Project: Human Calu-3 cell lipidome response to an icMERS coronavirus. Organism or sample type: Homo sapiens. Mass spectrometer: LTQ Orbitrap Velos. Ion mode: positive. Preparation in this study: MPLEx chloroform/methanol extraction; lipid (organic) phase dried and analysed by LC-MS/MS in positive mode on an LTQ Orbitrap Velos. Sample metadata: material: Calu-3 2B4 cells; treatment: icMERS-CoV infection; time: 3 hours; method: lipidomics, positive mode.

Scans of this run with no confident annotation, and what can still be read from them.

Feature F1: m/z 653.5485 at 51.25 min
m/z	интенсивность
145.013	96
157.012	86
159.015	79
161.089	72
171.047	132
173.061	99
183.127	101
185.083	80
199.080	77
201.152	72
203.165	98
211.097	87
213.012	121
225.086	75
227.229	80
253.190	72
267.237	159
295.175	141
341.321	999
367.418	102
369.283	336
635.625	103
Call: Ion formula C43H73O4+; adduct and structure open. A better scan would help confirm this.

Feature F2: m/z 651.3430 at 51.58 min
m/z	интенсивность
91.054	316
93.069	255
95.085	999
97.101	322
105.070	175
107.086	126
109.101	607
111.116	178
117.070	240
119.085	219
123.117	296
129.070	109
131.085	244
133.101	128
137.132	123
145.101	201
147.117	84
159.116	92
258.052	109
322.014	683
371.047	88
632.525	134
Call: Low-mass fragments fit 159.116 C12H15+, 147.117 C11H15+, 145.101 C11H13+, 137.132 C10H17+, 133.101 C10H13+, 131.085 C10H11+, 129.070 C10H9+, 123.117 C9H15+, 119.085 C9H11+, 117.070 C9H9+, 111.116 C8H15+, 109.101 C8H13+, 107.086 C8H11+, 105.070 C8H9+, 97.101 C7H13+, 95.085 C7H11+, 93.069 C7H9+, 91.054 C7H7+. Commonly read as 91.054 (benzyl or tropylium), though other structures fit.

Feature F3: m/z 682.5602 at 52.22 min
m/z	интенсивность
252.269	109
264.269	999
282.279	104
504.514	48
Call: Probably HexCer 34:1;O2, C40H77NO8, as [M+H-H2O]+.
Assigned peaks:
  504.514 C34H66NO+
  282.279 C18H36NO+
  264.269 C18H34N+
  252.269 C17H34N+

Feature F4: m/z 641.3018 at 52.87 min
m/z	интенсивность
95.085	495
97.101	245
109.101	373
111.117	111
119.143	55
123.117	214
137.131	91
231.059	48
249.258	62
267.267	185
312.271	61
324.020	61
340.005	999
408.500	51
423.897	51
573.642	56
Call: Low-mass fragments fit 123.117 C9H15+, 111.117 C8H15+, 109.101 C8H13+, 97.101 C7H13+, 95.085 C7H11+.

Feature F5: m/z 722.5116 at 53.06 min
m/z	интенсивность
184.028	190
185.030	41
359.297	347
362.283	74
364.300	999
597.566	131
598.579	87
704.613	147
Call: Ion formula C41H73NO7P+; adduct and structure open. A better scan would help confirm this.
Assigned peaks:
  364.300 C26H38N+
  184.028 C8H9O3P+•

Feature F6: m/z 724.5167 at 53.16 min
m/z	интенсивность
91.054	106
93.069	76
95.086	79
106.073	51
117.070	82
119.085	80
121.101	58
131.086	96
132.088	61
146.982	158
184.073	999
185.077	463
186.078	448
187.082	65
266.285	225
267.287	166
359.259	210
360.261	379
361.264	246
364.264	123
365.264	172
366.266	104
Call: Ion formula C41H73NO7P+; adduct and structure open. What was isolated is the M+2 isotope of that ion.

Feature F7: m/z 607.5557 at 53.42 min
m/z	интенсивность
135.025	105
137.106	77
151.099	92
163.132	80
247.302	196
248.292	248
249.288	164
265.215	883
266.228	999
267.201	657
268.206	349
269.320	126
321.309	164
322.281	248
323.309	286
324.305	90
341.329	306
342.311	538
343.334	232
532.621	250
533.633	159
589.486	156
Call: Best ion formula, uncertain: C39H73O4+. What was isolated is the M+2 isotope of that ion.

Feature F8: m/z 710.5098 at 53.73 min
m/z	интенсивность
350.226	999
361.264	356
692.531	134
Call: Ion formula C40H73NO7P+; adduct and structure open. A better scan would help confirm this.

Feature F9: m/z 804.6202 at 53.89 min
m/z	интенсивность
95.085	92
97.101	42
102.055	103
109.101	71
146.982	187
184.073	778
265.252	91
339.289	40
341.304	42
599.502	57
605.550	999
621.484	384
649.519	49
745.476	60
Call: Low-mass fragments fit 109.101 C8H13+, 102.055 C4H8NO2+, 95.085 C7H11+.

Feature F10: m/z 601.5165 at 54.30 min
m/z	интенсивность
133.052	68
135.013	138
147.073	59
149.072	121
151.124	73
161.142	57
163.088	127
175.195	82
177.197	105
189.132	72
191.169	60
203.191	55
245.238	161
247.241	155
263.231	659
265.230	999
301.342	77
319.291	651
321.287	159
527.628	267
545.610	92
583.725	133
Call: Best ion formula, uncertain: C39H69O4+. A better scan would help confirm this. Some main peaks are unassigned, so the spectrum may be mixed.

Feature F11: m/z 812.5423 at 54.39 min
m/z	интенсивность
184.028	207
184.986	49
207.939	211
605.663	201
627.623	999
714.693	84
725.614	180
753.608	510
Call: Ion formula C44H79NO10P+; adduct and structure open. A better scan would help confirm this. Some main peaks are unassigned, so the spectrum may be mixed.

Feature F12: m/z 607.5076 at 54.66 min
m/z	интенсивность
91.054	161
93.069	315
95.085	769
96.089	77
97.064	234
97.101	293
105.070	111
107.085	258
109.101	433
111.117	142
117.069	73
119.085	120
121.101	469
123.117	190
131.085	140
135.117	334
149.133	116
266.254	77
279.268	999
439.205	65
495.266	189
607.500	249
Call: Best ion formula, uncertain: C41H67O3+.
Assigned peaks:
  279.268 C19H35O+
  149.133 C11H17+
  135.117 C10H15+
  131.085 C10H11+
  123.117 C9H15+
  121.101 C9H13+
  119.085 C9H11+
  117.069 C9H9+
  111.117 C8H15+
  109.101 C8H13+
  107.085 C8H11+
  105.070 C8H9+
  97.101 C7H13+
  97.064 C6H9O+
  95.085 C7H11+
  93.069 C7H9+
  91.054 C7H7+

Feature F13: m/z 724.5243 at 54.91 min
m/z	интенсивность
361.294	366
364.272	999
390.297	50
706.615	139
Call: Best ion formula, uncertain: C41H75NO7P+. A better scan would help confirm this.

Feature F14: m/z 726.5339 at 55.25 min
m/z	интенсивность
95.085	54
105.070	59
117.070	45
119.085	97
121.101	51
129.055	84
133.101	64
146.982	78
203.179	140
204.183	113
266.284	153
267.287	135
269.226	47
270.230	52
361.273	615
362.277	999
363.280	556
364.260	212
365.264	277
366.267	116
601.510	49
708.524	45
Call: Best ion formula, uncertain: C41H75NO7P+. What was isolated is the M+2 isotope of that ion.

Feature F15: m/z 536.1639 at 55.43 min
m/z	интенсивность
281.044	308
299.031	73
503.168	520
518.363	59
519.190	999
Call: Reads as siloxane background ion. A better scan would help confirm this.

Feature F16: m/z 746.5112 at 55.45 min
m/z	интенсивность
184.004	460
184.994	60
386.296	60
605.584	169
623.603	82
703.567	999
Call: Best ion formula, uncertain: C41H74NNaO7P+. A better scan would help confirm this. Some main peaks are unassigned, so the spectrum may be mixed.

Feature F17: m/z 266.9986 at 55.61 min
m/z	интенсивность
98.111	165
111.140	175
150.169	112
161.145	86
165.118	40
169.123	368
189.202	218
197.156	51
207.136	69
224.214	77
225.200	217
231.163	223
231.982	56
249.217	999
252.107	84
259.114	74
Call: Reads as inorganic or metal-containing ion. A better scan would help confirm this.

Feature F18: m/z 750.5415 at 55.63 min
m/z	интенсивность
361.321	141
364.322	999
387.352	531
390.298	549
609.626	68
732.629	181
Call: Best ion formula, uncertain: C43H77NO7P+. A better scan would help confirm this.
Assigned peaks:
  390.298 C24H40NO3+
  364.322 C23H42NO2+

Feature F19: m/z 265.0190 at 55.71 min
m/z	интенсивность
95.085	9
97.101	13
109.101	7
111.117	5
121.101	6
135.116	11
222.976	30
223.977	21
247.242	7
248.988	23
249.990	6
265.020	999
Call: Reads as inorganic or metal-containing ion. A better scan would help confirm this.

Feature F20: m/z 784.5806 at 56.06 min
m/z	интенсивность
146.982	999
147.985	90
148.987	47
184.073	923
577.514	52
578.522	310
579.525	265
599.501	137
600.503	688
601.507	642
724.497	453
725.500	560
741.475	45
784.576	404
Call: Ion formula C44H83NO8P+; adduct and structure open. Likely class: Glycerophospholipids. A better scan would help confirm this.
Assigned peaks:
  784.576 C44H83NO8P+ precursor
  601.507 C38H67NO4+•
  599.501 C39H67O4+
  184.073 C5H15NO4P+

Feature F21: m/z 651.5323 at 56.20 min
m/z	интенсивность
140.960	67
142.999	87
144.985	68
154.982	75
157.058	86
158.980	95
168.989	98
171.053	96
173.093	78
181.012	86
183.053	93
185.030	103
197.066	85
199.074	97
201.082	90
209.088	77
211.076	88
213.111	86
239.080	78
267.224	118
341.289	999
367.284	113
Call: Ion formula C43H71O4+; adduct and structure open. A better scan would help confirm this. Some main peaks are unassigned, so the spectrum may be mixed.

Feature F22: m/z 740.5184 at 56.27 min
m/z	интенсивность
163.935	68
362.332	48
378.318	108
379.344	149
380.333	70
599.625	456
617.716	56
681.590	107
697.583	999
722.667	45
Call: Ion formula C39H76NNaO8P+; adduct and structure open. A better scan would help confirm this. Some main peaks are unassigned, so the spectrum may be mixed.
